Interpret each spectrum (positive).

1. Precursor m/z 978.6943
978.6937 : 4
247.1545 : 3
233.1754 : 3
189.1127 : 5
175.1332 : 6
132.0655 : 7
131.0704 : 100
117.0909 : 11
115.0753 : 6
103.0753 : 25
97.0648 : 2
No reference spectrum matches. Formula: undetermined. By mass alone: 132.0655 C5H10NO3+, 131.0704 C6H11O3+, 117.0909 C6H13O2+, 115.0753 C6H11O2+, 103.0753 C5H11O2+. RT 10.5 min.

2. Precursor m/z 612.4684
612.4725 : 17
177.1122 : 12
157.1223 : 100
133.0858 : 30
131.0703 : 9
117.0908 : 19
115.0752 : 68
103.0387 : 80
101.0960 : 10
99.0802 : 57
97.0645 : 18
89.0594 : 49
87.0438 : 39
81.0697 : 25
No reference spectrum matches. Formula candidates: C31H66NO10+ (score 0.30, explains 98%). By mass alone: 157.1223 C9H17O2+, 131.0703 C6H11O3+, 117.0908 C6H13O2+, 115.0752 C6H11O2+, 103.0387 C4H7O3+, 101.0960 C6H13O+, 99.0802 C6H11O+, 97.0645 C6H9O+, 89.0594 C4H9O2+, 87.0438 C4H7O2+, 81.0697 C6H9+. Commonly read as 89.0594 (polyethylene glycol unit), though other structures fit. RT 10.7 min.

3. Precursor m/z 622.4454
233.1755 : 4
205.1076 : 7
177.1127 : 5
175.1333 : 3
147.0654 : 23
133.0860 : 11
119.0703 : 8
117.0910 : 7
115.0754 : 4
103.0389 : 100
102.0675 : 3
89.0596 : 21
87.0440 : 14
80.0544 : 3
Best ion formula, uncertain: C32H65NO8P+. A better scan would help confirm this. (p = 0.88). RT 10.8 min.
Peak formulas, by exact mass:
- m/z 87.0440 C4H7O2+
- m/z 103.0389 C4H7O3+
- m/z 115.0754 C6H11O2+
- m/z 117.0910 C6H13O2+
- m/z 119.0703 C5H11O3+
- m/z 147.0654 C6H11O4+
- m/z 205.1076 C9H17O5+
- m/z 233.1755 C12H25O4+

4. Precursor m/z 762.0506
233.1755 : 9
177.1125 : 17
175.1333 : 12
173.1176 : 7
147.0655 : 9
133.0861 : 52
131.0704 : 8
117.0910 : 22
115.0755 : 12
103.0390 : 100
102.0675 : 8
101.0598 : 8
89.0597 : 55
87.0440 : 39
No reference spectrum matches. Formula: undetermined. By mass alone: 173.1176 C9H17O3+, 147.0655 C6H11O4+, 131.0704 C6H11O3+, 117.0910 C6H13O2+, 115.0755 C6H11O2+, 103.0390 C4H7O3+, 101.0598 C5H9O2+, 89.0597 C4H9O2+, 87.0440 C4H7O2+. Commonly read as 89.0597 (polyethylene glycol unit), though other structures fit. RT 10.9 min.

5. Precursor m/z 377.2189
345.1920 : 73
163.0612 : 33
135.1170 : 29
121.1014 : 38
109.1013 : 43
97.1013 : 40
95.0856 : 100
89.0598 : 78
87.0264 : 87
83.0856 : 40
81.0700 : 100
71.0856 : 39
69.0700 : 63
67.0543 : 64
Best ion formula, uncertain: C18H33O8+. (p = 0.74). RT 10.9 min.
Peak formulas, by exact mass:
- m/z 67.0543 C5H7+
- m/z 69.0700 C5H9+
- m/z 71.0856 C5H11+
- m/z 81.0700 C6H9+
- m/z 83.0856 C6H11+
- m/z 89.0598 C4H9O2+
- m/z 95.0856 C7H11+
- m/z 97.1013 C7H13+
- m/z 109.1013 C8H13+
- m/z 121.1014 C9H13+
- m/z 135.1170 C10H15+

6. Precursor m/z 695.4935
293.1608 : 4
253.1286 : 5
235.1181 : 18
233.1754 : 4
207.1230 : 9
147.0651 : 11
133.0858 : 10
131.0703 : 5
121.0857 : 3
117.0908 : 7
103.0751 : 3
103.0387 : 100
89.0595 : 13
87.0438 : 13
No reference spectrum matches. Formula candidates: C40H71O7S+ (score 0.08, explains 92%). By mass alone: 147.0651 C6H11O4+, 131.0703 C6H11O3+, 117.0908 C6H13O2+, 103.0387 C4H7O3+, 89.0595 C4H9O2+, 87.0438 C4H7O2+. RT 11.0 min.

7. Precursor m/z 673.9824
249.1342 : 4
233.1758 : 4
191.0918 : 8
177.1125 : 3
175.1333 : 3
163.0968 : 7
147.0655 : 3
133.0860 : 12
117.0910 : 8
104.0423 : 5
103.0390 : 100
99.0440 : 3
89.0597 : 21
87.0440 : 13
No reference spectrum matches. Formula: undetermined. By mass alone: 163.0968 C7H15O4+, 117.0910 C6H13O2+, 103.0390 C4H7O3+, 89.0597 C4H9O2+, 87.0440 C4H7O2+. Commonly read as 89.0597 (polyethylene glycol unit), though other structures fit. RT 11.0 min.

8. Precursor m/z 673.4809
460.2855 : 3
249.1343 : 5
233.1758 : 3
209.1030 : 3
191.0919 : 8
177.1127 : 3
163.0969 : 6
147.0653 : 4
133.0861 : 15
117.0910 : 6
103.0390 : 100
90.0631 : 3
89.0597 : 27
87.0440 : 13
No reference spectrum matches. Formula candidates: C34H70N2NaO7S+ (score 0.10, explains 84%). By mass alone: 163.0969 C7H15O4+, 117.0910 C6H13O2+, 103.0390 C4H7O3+, 89.0597 C4H9O2+, 87.0440 C4H7O2+. Commonly read as 89.0597 (polyethylene glycol unit), though other structures fit. RT 11.0 min.

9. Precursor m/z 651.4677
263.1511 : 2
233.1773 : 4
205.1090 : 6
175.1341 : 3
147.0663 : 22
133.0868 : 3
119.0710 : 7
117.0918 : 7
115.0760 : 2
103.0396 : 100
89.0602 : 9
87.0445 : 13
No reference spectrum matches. Formula: undetermined. By mass alone: 147.0663 C7H7N4+, 89.0602 C4H9O2+, 87.0445 C4H7O2+. RT 11.0 min.

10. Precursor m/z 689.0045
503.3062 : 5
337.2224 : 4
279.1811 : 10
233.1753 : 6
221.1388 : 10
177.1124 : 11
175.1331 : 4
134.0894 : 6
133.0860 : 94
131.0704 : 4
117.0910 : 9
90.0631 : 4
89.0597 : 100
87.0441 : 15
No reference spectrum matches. Formula: undetermined. By mass alone: 117.0910 C6H13O2+, 89.0597 C4H9O2+, 87.0441 C4H7O2+. Commonly read as 89.0597 (polyethylene glycol unit), though other structures fit. RT 11.0 min.

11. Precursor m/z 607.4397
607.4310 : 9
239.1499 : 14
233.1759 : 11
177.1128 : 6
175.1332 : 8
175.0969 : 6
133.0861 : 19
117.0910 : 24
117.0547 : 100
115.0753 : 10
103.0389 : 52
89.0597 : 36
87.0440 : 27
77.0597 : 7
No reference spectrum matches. Formula: undetermined. By mass alone: 117.0910 C6H13O2+, 117.0547 C5H9O3+, 115.0753 C6H11O2+, 103.0389 C4H7O3+, 89.0597 C4H9O2+, 87.0440 C4H7O2+, 77.0597 C3H9O2+. Commonly read as 89.0597 (polyethylene glycol unit), though other structures fit. RT 11.0 min.

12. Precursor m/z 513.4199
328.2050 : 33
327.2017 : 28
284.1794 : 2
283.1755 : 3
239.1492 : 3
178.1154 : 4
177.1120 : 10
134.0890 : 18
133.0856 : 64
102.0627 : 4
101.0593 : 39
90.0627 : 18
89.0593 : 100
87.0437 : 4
Ion C26H58NO8+, likely [M+NH4]+ of C26H54O8; structure open. The selected precursor is its M+1 isotope peak. (p = 0.71). RT 11.1 min.

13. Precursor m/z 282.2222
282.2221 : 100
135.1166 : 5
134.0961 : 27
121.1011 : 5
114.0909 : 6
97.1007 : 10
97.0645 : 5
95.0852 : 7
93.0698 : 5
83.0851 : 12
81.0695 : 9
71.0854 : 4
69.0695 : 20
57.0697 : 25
Likely DBDPA, CC(C)(C)c1ccc(Nc2ccc(C(C)(C)C)cc2)cc1 or a close isomer (C20H27N, [M+H]+). Class: Benzene and substituted derivatives. (p = 0.75). RT 11.2 min.
Peak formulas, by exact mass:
- m/z 57.0697 C4H9+
- m/z 69.0695 C5H9+
- m/z 71.0854 C5H11+
- m/z 81.0695 C6H9+
- m/z 83.0851 C6H11+
- m/z 93.0698 C7H9+
- m/z 95.0852 C7H11+
- m/z 97.1007 C7H13+
- m/z 121.1011 C9H13+
- m/z 134.0961 C9H12N+
- m/z 135.1166 C10H15+
- m/z 282.2221 C20H28N+ (precursor)
Ranked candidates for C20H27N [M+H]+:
- DBDPA, CC(C)(C)c1ccc(Nc2ccc(C(C)(C)C)cc2)cc1, p=0.30
- not listed, p=0.70

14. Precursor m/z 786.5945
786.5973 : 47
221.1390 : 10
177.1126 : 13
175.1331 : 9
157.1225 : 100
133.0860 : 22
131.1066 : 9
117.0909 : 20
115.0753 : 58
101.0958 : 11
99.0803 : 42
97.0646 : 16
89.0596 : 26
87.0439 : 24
Best ion formula, uncertain: C40H84NO13+. This spectrum alone may not be enough to confirm it. (p = 0.57). RT 11.2 min.
Peak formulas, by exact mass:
- m/z 87.0439 C4H7O2+
- m/z 89.0596 C4H9O2+
- m/z 97.0646 C6H9O+
- m/z 99.0803 C6H11O+
- m/z 101.0958 C6H13O+
- m/z 115.0753 C6H11O2+
- m/z 117.0909 C6H13O2+
- m/z 131.1066 C7H15O2+
- m/z 157.1225 C9H17O2+
- m/z 175.1331 C9H19O3+
- m/z 221.1390 C10H21O5+
- m/z 786.5973 C40H84NO13+ (precursor)
Ranked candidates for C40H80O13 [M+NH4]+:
- CCCCCCCCCCCCCCCCCC(=O)OCCOCCOCCOCCOCCOCCOCCOCCOCCOCCOCCO, p=0.27
- not listed, p=0.73

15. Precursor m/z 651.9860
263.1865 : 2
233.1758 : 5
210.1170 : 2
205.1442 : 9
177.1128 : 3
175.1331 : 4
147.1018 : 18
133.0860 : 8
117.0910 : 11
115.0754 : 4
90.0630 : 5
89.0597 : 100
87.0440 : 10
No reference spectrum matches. Formula: undetermined. By mass alone: 147.1018 C7H15O3+, 117.0910 C6H13O2+, 89.0597 C4H9O2+, 87.0440 C4H7O2+. Commonly read as 89.0597 (polyethylene glycol unit), though other structures fit. RT 11.2 min.

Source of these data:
Organism: Burkholderia
Instrument: Orbitrap ID-X
Study design: Lasso peptide biosynthetic gene clusters were expressed in heterologous hosts (Burkholderia, Escherichia coli, Streptomyces coelicolor). Cultures were grown in different media and extracted with several methods, with empty-vector strains as controls.
Extract: XAD resin
Medium: M9
Method: Orbitrap ID-X LC-MS/MS
Project: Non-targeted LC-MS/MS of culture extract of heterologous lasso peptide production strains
